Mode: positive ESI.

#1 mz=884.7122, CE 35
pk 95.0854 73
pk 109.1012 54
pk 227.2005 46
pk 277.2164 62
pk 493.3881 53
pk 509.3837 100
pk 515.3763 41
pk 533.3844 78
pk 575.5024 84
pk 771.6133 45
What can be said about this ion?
By mass alone: 109.1012 C8H13+, 95.0854 C7H11+. Formula: undetermined. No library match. RT = 6.6 min

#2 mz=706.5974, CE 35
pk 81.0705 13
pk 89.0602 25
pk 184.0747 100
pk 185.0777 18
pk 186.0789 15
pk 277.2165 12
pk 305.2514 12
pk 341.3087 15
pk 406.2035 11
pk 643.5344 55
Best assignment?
Tentative composition C39H82N2O6P+. What was isolated is the M+1 isotope of that ion. (p = 0.52). RT = 6.7 min

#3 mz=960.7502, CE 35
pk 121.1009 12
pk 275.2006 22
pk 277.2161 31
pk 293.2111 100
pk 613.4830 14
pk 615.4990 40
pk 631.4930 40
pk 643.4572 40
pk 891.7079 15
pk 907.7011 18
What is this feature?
Formula: undetermined. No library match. RT = 6.6 min

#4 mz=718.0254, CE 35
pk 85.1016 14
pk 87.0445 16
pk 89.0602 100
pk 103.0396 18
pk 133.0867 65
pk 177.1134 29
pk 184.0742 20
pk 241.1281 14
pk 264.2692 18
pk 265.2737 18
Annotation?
By mass alone: 103.0396 C4H7O3+, 89.0602 C4H9O2+, 87.0445 C4H7O2+, 85.1016 C6H13+. Often a marker: 89.0602 (polyethylene glycol unit); isomers are possible. Formula: undetermined. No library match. RT = 6.6 min

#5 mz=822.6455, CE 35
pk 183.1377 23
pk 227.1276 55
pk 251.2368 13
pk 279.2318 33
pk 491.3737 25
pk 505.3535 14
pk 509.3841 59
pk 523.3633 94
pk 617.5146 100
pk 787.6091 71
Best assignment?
Tentative composition C48H88NO9+. RT = 6.7 min.
Peak formulas, by exact mass: 787.6091 C48H83O8+ (loss of H2O + NH3) | 617.5146 C39H69O5+ | 523.3633 C30H51O7+ | 509.3841 C30H53O6+ | 505.3535 C30H49O6+ | 491.3737 C30H51O5+ | 279.2318 C18H31O2+ | 251.2368 C17H31O+ | 227.1276 C12H19O4+ | 183.1377 C11H19O2+

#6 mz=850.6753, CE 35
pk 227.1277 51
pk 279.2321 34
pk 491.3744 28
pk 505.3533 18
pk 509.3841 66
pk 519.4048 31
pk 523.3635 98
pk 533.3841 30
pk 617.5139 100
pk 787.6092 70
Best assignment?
Tentative composition C50H92NO9+. RT = 6.6 min.
Peak formulas, by exact mass: 787.6092 C48H83O8+ (loss of C2H9NO) | 617.5139 C39H69O5+ | 533.3841 C32H53O6+ | 523.3635 C30H51O7+ | 519.4048 C32H55O5+ | 509.3841 C30H53O6+ | 505.3533 C30H49O6+ | 491.3744 C30H51O5+ | 279.2321 C18H31O2+ | 227.1277 C12H19O4+

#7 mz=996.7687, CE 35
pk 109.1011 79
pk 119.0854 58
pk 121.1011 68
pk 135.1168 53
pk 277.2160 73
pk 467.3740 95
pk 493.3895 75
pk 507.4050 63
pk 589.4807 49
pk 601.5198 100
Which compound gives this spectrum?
By mass alone: 135.1168 C10H15+, 119.0854 C9H11+, 109.1011 C8H13+. Formula: undetermined. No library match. RT = 6.7 min

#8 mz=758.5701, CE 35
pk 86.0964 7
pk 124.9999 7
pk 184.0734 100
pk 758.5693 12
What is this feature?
Likely formula C42H80NO8P ([M+H]+, ion C42H81NO8P+). (p = 0.96). RT = 6.7 min.
Peak formulas, by exact mass: 758.5693 C42H81NO8P+ (precursor) | 184.0734 C5H15NO4P+ | 124.9999 C2H6O4P+ | 86.0964 C5H12N+

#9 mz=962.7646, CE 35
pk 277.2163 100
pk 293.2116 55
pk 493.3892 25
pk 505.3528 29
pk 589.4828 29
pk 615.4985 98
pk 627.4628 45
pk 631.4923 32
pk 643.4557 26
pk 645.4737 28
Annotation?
Tentative composition C57H104NO10+. RT = 6.7 min.
Peak formulas, by exact mass: 645.4737 C39H65O7+ | 631.4923 C39H67O6+ | 615.4985 C39H67O5+ | 589.4828 C37H65O5+ | 505.3528 C30H49O6+ | 493.3892 C30H53O5+ | 293.2116 C18H29O3+ | 277.2163 C18H29O2+

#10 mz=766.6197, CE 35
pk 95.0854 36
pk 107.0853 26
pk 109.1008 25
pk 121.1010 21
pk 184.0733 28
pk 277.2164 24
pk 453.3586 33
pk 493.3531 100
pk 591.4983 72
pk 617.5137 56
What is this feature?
By mass alone: 109.1008 C8H13+, 107.0853 C8H11+, 95.0854 C7H11+. Formula: undetermined. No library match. RT = 6.6 min

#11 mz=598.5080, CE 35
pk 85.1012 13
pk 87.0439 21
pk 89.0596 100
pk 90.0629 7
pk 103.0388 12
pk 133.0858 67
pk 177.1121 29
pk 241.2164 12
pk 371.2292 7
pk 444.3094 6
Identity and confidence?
By mass alone: 103.0388 C4H7O3+, 89.0596 C4H9O2+, 87.0439 C4H7O2+, 85.1012 C6H13+. Often a marker: 89.0596 (polyethylene glycol unit); isomers are possible. Formula: undetermined. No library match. RT = 6.6 min

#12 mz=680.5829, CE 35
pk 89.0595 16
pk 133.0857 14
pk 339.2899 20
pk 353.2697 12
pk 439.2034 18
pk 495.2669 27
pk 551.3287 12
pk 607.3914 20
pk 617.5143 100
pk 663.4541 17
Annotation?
Tentative composition C41H78NO6+. RT = 6.7 min.
Peak formulas, by exact mass: 617.5143 C39H69O5+ (loss of C2H9NO) | 353.2697 C21H37O4+ | 339.2899 C21H39O3+

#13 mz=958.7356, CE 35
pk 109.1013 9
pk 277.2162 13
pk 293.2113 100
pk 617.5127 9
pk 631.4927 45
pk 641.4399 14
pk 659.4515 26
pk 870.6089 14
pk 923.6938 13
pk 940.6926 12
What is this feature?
Precursor loses H2O + NH3 to 923.6938. By mass alone: 109.1013 C8H13+. Formula: undetermined. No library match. RT = 6.6 min

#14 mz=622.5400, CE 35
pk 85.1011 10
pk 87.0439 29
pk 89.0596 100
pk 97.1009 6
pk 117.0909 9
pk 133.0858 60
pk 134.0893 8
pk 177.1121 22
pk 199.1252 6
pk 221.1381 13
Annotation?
By mass alone: 117.0909 C6H13O2+, 97.1009 C7H13+, 89.0596 C4H9O2+, 87.0439 C4H7O2+, 85.1011 C6H13+. Often a marker: 89.0596 (polyethylene glycol unit); isomers are possible. Formula: undetermined. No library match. RT = 6.7 min

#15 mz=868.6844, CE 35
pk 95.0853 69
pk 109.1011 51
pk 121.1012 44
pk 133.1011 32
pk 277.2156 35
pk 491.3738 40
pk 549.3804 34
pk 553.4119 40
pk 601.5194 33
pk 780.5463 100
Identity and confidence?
By mass alone: 109.1011 C8H13+, 95.0853 C7H11+. Formula: undetermined. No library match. RT = 6.7 min

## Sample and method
Organism: Homo sapiens
Acquired on: Obitrap ID-X Tribrid
Clinical group: deceased body donor
Time: 2-10 days (fresh, pre-placement)
Decomposition stage: Fresh
Material: tibial bone
Method: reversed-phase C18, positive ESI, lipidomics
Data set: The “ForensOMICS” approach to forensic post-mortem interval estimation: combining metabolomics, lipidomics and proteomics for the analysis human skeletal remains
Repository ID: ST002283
